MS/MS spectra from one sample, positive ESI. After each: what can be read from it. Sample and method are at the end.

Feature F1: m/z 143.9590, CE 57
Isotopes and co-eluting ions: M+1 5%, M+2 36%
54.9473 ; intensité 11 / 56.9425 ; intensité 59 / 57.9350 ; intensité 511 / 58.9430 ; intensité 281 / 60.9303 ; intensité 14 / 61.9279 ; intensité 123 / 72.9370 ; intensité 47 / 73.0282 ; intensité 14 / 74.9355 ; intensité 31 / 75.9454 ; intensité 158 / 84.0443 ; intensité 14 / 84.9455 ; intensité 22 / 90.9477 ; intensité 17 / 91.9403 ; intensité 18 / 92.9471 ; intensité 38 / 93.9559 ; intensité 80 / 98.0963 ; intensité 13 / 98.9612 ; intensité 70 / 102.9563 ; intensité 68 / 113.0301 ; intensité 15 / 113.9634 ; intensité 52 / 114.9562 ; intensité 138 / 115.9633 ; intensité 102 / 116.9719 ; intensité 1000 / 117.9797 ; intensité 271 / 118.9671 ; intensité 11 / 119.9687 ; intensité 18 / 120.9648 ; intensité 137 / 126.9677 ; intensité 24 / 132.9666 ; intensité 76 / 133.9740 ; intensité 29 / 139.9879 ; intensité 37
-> Likely inorganic or metal-containing ion. tR 75 s.

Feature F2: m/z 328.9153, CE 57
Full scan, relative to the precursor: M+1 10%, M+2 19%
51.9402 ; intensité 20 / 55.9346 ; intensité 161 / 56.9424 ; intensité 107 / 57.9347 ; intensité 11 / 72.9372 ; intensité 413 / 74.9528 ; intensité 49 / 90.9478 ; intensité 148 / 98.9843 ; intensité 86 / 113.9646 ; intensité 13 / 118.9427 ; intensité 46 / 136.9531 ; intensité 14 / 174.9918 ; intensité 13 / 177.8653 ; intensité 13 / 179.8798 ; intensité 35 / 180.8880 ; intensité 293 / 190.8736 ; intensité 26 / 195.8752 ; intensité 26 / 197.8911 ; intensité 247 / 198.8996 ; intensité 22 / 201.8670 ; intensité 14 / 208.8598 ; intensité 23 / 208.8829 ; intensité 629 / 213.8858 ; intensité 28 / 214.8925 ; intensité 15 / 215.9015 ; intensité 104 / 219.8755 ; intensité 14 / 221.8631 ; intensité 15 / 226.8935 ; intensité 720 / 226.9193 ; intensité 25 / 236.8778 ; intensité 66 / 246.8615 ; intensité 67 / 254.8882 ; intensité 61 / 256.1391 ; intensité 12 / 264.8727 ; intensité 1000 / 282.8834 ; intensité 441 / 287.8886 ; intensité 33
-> Likely inorganic or metal-containing ion. tR 76 s.

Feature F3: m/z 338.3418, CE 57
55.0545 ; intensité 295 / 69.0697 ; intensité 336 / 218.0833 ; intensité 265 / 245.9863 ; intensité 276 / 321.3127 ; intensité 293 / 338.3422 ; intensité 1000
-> Ion formula C22H44NO+; adduct and structure open. tR 75 s.

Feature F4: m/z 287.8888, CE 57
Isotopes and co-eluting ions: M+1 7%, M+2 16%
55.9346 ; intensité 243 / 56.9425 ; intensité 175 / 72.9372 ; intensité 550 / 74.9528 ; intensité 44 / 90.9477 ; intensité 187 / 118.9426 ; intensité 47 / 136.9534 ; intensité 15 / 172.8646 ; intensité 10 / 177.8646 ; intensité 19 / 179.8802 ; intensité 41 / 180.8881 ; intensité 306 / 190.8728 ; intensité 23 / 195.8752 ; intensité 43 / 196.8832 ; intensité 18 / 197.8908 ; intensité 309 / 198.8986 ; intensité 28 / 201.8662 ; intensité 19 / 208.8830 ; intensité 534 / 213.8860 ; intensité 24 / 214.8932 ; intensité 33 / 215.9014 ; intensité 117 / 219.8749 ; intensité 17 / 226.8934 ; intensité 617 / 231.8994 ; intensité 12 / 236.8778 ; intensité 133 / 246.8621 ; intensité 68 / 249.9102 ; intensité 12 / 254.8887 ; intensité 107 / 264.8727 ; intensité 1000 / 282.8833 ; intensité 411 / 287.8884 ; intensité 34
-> Likely inorganic or metal-containing ion. tR 75 s.

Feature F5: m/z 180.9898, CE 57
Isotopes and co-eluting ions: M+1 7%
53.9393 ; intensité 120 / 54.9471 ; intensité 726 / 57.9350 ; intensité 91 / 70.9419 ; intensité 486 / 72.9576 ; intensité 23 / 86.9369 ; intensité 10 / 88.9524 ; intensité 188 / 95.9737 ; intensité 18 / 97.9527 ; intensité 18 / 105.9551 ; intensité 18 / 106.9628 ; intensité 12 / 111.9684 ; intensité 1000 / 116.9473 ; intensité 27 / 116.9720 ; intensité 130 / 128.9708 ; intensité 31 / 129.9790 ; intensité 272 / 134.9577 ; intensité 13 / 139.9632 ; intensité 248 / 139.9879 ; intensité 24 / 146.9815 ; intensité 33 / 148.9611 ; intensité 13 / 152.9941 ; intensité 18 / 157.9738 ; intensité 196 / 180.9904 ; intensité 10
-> Likely inorganic or metal-containing ion. tR 76 s.

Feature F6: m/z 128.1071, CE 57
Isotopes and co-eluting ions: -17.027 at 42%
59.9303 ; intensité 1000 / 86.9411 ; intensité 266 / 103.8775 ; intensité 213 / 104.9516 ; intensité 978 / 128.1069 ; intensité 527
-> Best ion formula, uncertain: C7H14NO+. Much of the strong signal is not assigned to this ion. tR 76 s.

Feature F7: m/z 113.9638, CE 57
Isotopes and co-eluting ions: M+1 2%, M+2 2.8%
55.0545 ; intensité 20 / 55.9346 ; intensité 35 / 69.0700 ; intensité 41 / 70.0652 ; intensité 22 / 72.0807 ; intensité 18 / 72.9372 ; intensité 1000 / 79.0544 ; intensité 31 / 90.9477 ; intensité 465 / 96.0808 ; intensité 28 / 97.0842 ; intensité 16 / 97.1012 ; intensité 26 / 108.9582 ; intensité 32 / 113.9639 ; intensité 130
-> Reads as iron adduct ion (FeC2H4NO+). tR 75 s.

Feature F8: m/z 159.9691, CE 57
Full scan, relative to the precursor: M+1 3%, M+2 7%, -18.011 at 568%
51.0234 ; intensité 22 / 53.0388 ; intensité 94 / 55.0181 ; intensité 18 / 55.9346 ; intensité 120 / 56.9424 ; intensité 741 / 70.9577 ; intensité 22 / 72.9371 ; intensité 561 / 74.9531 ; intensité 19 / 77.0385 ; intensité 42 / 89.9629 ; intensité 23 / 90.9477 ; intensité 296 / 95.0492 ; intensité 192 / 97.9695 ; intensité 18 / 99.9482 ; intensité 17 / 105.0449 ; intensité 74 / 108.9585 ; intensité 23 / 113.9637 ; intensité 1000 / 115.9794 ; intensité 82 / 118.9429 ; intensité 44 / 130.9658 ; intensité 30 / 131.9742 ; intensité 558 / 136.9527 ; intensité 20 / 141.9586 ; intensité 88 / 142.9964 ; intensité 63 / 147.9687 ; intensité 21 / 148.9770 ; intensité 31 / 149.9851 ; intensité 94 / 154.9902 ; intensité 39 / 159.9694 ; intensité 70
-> Likely inorganic or metal-containing ion. tR 76 s.

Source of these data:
Organism: Homo sapiens
Acquired on: Thermo Q Exactive HF hybrid Orbitrap
Strain: A549
Material: A549 cells
Time: 4 days
Treatment: mock infection (DMEM only)
This injection: genotype: Human
Project: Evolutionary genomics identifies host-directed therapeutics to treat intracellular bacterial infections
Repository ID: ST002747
